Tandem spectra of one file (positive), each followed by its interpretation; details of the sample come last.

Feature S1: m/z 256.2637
(57.0701, 11) C4H9+;(62.9416, 2);(71.0855, 6) C5H11+;(75.0069, 3);(81.0703, 3) C6H9+;(83.0853, 3) C6H11+;(88.0757, 11) C4H10NO+;(102.0917, 5) C5H12NO+;(222.2717, 3);(241.9465, 3);(256.2633, 100) C16H34NO+ precursor
Best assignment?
Tentatively 4-Dodecylmorpholine, CCCCCCCCCCCCN1CCOCC1 or a related isomer (C16H33NO, [M+H]+). Confidence 0.56. Observed at 5.5 min.
Chance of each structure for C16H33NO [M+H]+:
  4-Dodecylmorpholine, CCCCCCCCCCCCN1CCOCC1 22%
  Palmitamide, CCCCCCCCCCCCCCCC(N)=O 7%
  something else 71%

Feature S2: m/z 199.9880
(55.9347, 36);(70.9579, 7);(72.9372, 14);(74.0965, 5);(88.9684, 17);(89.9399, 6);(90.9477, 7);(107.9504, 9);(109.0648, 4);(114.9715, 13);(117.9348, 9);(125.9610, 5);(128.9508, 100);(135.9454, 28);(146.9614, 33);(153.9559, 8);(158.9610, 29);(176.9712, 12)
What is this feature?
Likely inorganic or metal-containing ion. Confidence 0.80. Observed at 5.6 min.

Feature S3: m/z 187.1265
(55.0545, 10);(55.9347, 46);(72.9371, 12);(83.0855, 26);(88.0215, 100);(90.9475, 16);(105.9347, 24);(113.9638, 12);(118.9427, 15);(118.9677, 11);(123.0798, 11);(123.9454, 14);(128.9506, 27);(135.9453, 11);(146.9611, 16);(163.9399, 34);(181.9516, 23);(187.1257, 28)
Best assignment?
Ion formula C9H19N2S+; adduct and structure open. A better scan would help confirm this. Much of the strong signal is not assigned to this ion. Observed at 5.6 min.

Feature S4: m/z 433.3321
(54.9902, 5);(57.0702, 60) C4H9+;(71.0856, 100) C5H11+;(79.1030, 5);(84.0443, 6);(85.1012, 73) C6H13+;(99.1171, 8) C7H15+;(127.1480, 15) C9H19+;(141.1638, 12) C10H21+;(149.0235, 66) C8H5O3+;(178.7865, 6);(230.1162, 6);(242.7330, 6);(307.1923, 7);(349.3203, 5);(383.3933, 6);(433.3322, 10) C27H45O4+ precursor
Identity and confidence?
Ion C27H45O4+, likely [M+H]+ of C27H44O4; structure open. Confidence 0.90. Observed at 5.6 min.
Chance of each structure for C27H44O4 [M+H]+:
  CC(C)CCCCCCCOC(=O)c1ccccc1C(=O)OCCCCCCC(C)C 14%
  2-O-decyl 1-O-nonyl benzene-1,2-dicarboxylate, CCCCCCCCCCOC(=O)c1ccccc1C(=O)OCCCCCCCCC 9%
  something else 77%

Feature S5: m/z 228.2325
(55.0544, 5) C4H7+;(55.9346, 7);(57.0701, 9) C4H9+;(60.0446, 14) C2H6NO+;(69.0700, 19) C5H9+;(76.0393, 17);(81.0699, 11) C6H9+;(83.0853, 6) C6H11+;(93.0699, 5) C7H9+;(95.0856, 14) C7H11+;(107.0855, 6) C8H11+;(109.1013, 8) C8H13+;(128.9506, 5);(153.1275, 11);(163.9404, 16);(181.9504, 9);(186.9562, 8);(228.2322, 100) C14H30NO+ precursor
What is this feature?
Ion C14H30NO+, likely [M+H]+ of C14H29NO; structure open. Confidence 0.77. Observed at 5.6 min.

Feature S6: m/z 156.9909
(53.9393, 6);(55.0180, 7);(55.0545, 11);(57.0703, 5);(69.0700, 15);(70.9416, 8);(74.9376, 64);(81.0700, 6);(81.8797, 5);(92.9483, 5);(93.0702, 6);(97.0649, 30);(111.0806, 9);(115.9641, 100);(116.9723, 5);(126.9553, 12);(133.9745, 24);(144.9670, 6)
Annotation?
Likely inorganic or metal-containing ion. Confidence 0.80. Observed at 5.6 min.

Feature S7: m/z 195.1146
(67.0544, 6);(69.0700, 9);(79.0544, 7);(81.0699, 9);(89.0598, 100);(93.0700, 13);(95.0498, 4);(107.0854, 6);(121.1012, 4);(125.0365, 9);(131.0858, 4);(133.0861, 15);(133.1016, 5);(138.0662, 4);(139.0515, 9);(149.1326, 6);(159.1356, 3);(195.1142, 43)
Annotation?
Ion formula C8H20O3P+; adduct and structure open. Observed at 5.6 min.

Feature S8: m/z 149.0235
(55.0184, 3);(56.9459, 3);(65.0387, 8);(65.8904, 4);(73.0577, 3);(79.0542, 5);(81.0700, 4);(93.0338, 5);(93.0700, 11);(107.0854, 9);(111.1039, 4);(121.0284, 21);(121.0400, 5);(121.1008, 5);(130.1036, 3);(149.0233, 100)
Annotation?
Ion formula C8H5O3+; adduct and structure open. Observed at 5.6 min.

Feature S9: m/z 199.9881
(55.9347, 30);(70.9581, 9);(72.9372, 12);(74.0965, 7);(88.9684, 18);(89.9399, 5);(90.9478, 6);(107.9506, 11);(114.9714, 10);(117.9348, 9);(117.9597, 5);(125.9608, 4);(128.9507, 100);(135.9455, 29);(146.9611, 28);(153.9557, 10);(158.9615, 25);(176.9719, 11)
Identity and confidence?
Likely inorganic or metal-containing ion. Confidence 0.80. Observed at 5.7 min.

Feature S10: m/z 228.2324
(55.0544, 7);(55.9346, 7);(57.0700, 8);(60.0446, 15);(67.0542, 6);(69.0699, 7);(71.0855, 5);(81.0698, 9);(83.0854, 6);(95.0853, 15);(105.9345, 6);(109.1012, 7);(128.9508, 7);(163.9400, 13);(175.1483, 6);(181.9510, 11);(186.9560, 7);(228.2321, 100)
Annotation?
Ion C14H30NO+, likely [M+H]+ of C14H29NO; structure open. Observed at 5.7 min.

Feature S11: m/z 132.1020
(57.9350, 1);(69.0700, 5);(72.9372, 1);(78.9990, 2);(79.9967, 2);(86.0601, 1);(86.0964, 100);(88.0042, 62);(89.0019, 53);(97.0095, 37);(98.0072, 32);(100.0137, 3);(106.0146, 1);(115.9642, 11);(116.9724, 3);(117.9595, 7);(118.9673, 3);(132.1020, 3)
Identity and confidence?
Tentatively Leucine, CC(C)CC(N)C(=O)O or a related isomer (C6H13NO2, [M+H]+). Much of the strong signal is not assigned to this ion. Observed at 5.7 min.

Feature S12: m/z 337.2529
(55.0545, 25) C4H7+;(67.0544, 16) C5H7+;(79.0542, 12) C6H7+;(81.0699, 15) C6H9+;(83.0491, 22) C5H7O+;(93.0699, 12) C7H9+;(95.0854, 15) C7H11+;(101.0597, 52);(105.0699, 17) C8H9+;(107.0854, 16) C8H11+;(111.0439, 44);(119.0854, 21) C9H11+;(129.0546, 18);(147.1161, 11) C11H15+;(159.1168, 18) C12H15+;(301.2168, 19);(319.2386, 30);(337.2507, 100) C24H33O+ precursor
What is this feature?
Ion formula C24H33O+; adduct and structure open. A better scan would help confirm this. Confidence 0.95. Observed at 5.7 min.
Chance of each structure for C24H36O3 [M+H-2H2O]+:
  CC(CCC=O)C1CCC2C3C(=O)CC4CC(=O)CCC4(C)C3CCC12C 7%
  CC(CCC=O)C1CCC2C3CCC4CC(O)CCC4(C)C3=CC(=O)C12C 4%
  something else 89%

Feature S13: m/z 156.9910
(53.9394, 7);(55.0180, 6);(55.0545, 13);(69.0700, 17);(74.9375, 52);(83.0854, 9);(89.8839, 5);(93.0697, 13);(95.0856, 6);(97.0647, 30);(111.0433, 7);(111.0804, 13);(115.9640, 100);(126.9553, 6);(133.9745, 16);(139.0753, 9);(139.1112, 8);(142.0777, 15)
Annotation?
Likely inorganic or metal-containing ion. Confidence 0.80. Observed at 5.8 min.

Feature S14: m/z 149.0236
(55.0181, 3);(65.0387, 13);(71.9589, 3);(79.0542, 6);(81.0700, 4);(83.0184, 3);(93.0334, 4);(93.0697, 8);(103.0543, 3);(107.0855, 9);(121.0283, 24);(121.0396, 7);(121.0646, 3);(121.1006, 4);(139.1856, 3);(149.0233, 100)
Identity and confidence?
Ion formula C8H5O3+; adduct and structure open. Observed at 5.8 min.

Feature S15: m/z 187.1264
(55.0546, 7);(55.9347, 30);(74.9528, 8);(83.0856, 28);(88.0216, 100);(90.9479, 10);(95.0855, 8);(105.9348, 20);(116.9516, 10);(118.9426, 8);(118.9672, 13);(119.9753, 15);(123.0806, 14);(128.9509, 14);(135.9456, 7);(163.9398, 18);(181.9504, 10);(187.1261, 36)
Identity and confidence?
Ion formula C9H19N2S+; adduct and structure open. A better scan would help confirm this. Observed at 5.8 min.

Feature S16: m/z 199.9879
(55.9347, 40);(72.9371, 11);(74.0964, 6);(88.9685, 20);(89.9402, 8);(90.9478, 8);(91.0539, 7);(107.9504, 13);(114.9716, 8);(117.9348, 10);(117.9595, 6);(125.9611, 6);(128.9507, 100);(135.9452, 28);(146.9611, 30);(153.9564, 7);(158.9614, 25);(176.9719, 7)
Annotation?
Likely inorganic or metal-containing ion. Confidence 0.80. Observed at 5.8 min.

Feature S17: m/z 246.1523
(55.0545, 16) C4H7+;(57.0701, 7) C4H9+ (piece *CCCC);(58.9953, 19) C2H3S+;(67.0544, 21) C5H7+;(69.0699, 23) C5H9+;(76.0216, 19) C2H6NS+;(81.0699, 34) C6H9+;(83.0855, 16) C6H11+;(86.9899, 20) C3H3OS+;(87.0263, 25) C4H7S+;(101.0419, 10) C5H9S+;(105.0005, 6) C3H5O2S+;(116.0529, 6) C5H10NS+;(123.1168, 8) C9H15+;(142.1591, 50) C9H20N+;(200.1471, 23) C11H22NS+ (loss of CH2O2);(229.1257, 69) C12H21O2S+ (loss of NH3);(246.1523, 100) C12H24NO2S+ precursor
What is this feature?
[M+H]+ of C12H23NO2S, probably 2-octyl-1,3-thiazolidine-4-carboxylic acid, CCCCCCCCC1NC(C(=O)O)CS1. Confidence 0.70. Observed at 5.8 min.
Chance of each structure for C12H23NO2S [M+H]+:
  2-octyl-1,3-thiazolidine-4-carboxylic acid, CCCCCCCCC1NC(C(=O)O)CS1 70%
  something else 30%

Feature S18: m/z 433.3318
(57.0701, 64) C4H9+;(60.9670, 4);(71.0856, 100) C5H11+;(85.1012, 89) C6H13+;(89.9958, 4);(99.1167, 8) C7H15+;(115.0289, 4);(127.1481, 15) C9H19+;(141.1637, 19) C10H21+;(149.0233, 77) C8H5O3+;(289.1820, 7);(293.1746, 7) C17H25O4+;(343.8258, 5);(356.2695, 5);(374.2809, 8);(392.2876, 11)
What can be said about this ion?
Ion C27H45O4+, likely [M+H]+ of C27H44O4; structure open. Confidence 0.90. Observed at 5.8 min.
Chance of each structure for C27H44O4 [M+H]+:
  CC(C)CCCCCCCOC(=O)c1ccccc1C(=O)OCCCCCCC(C)C 14%
  2-O-decyl 1-O-nonyl benzene-1,2-dicarboxylate, CCCCCCCCCCOC(=O)c1ccccc1C(=O)OCCCCCCCCC 9%
  something else 77%

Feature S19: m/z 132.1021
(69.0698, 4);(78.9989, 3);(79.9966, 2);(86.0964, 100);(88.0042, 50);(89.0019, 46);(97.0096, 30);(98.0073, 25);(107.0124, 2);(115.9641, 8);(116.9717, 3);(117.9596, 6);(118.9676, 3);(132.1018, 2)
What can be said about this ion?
Ion C6H14NO2+, likely [M+H]+ of C6H13NO2; structure open. Much of the strong signal is not assigned to this ion. Observed at 5.8 min.

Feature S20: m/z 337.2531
(55.0547, 11) C4H7+;(67.0544, 11) C5H7+;(81.0700, 11) C6H9+;(91.0542, 9) C7H7+;(93.0699, 14) C7H9+;(95.0855, 10) C7H11+;(105.0700, 13) C8H9+;(107.0858, 9) C8H11+;(109.1013, 8) C8H13+;(119.0857, 11) C9H11+;(129.0699, 7) C10H9+;(143.0853, 8) C11H11+;(147.1168, 10) C11H15+;(159.1167, 14) C12H15+;(185.1328, 10) C14H17+;(301.2163, 14);(319.2404, 17);(337.2527, 100) C24H33O+ precursor
Which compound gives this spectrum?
Ion formula probably C24H33O+. Possibly formed in the source. Confidence 0.79. Observed at 5.9 min.

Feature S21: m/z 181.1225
(67.0543, 11) C5H7+;(79.0542, 13) C6H7+;(81.0700, 15) C6H9+;(93.0699, 26) C7H9+ (loss of C4H8O2);(95.0855, 12) C7H11+ (loss of C4H6O2);(107.0855, 32) C8H11+ (loss of C3H6O2);(111.0442, 8) C6H7O2+ (loss of C5H10);(116.9720, 46);(119.0861, 9) C9H11+ (loss of C2H6O2);(121.1014, 29) C9H13+ (loss of C2H4O2);(123.0811, 8) C8H11O+ (loss of C3H6O);(135.0807, 10) C9H11O+ (loss of C2H6O);(135.1170, 39) C10H15+ (loss of CH2O2);(139.0760, 8) C8H11O2+ (loss of C3H6);(139.9877, 11);(145.1006, 10) C11H13+ (loss of 2 H2O);(163.1117, 26) C11H15O+ (loss of H2O);(181.1220, 100) C11H17O2+ precursor
What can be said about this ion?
[M+H]+ of C11H16O2, probably Dihydroactinidiolide, CC1(C)CCCC2(C)OC(=O)C=C12. Confidence 0.86. Observed at 5.9 min.
Chance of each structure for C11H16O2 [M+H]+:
  Dihydroactinidiolide, CC1(C)CCCC2(C)OC(=O)C=C12 86%
  something else 14%

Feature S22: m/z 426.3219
(81.0699, 19) C6H9+;(93.0699, 9) C7H9+;(95.0856, 14) C7H11+;(105.0700, 20) C8H9+;(107.0855, 12) C8H11+;(109.1013, 8) C8H13+;(119.0859, 10) C9H11+;(133.1010, 16) C10H13+;(135.1170, 14) C10H15+;(145.1012, 15) C11H13+;(147.1169, 17) C11H15+;(159.1168, 36) C12H15+;(173.1329, 9) C13H17+;(199.1480, 11) C15H19+;(355.2622, 58) C24H35O2+ (loss of H9NO3);(373.2737, 99) C24H37O3+ (loss of 2 H2O + NH3);(391.2841, 100) C24H39O4+ (loss of H2O + NH3);(426.3221, 31) C24H44NO5+ precursor
Identity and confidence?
Tentatively Muricholic acid, CC(CCC(=O)O)C1CCC2C3C(O)C(O)C4CC(O)CCC4(C)C3CCC12C or a related isomer (C24H40O5, [M+NH4]+). Confidence 0.58. Observed at 5.9 min.
Chance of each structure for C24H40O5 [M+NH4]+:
  Muricholic acid, CC(CCC(=O)O)C1CCC2C3C(O)C(O)C4CC(O)CCC4(C)C3CCC12C 19%
  CC(CCC(=O)O)C1CCC2C3CCC4CCC(O)C(O)(O)C4(C)C3CCC12C 7%
  3a,4b,7a-trihydroxy-5b-cholanoic acid, CC(CCC(=O)O)C1CCC2C3C(O)CC4C(O)C(O)CCC4(C)C3CCC12C 5%
  3beta,5alpha,6beta-Trihydroxycholan-24-oic Acid, CC(CCC(=O)O)C1CCC2C3CC(O)C4(O)CC(O)CCC4(C)C3CCC12C 5%
  avicholic acid, CC(CCC(=O)O)C1C(O)CC2C3C(O)CC4CC(O)CCC4(C)C3CCC21C 5%
  something else 59%

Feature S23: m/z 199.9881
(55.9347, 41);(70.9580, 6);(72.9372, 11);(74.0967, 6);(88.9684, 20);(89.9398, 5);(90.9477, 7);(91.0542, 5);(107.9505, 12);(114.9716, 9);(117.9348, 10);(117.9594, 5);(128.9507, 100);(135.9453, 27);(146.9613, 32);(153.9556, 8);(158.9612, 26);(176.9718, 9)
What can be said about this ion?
Likely inorganic or metal-containing ion. Confidence 0.80. Observed at 5.9 min.

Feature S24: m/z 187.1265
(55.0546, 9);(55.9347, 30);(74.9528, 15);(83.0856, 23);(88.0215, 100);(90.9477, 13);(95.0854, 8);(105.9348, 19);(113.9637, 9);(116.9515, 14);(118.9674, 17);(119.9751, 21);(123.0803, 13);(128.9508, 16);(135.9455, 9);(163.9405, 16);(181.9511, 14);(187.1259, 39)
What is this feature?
Ion formula C9H19N2S+; adduct and structure open. A better scan would help confirm this. Much of the strong signal is not assigned to this ion. Observed at 5.9 min.

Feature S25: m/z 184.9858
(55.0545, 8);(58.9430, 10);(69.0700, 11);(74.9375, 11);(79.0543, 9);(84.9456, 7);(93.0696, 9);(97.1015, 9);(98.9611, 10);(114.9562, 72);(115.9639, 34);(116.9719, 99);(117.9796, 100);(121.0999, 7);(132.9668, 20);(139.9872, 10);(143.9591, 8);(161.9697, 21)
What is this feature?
Likely inorganic or metal-containing ion. Confidence 0.80. Observed at 6.0 min.

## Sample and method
Organism or sample type: Mus musculus
Instrument: Q Exactive
Study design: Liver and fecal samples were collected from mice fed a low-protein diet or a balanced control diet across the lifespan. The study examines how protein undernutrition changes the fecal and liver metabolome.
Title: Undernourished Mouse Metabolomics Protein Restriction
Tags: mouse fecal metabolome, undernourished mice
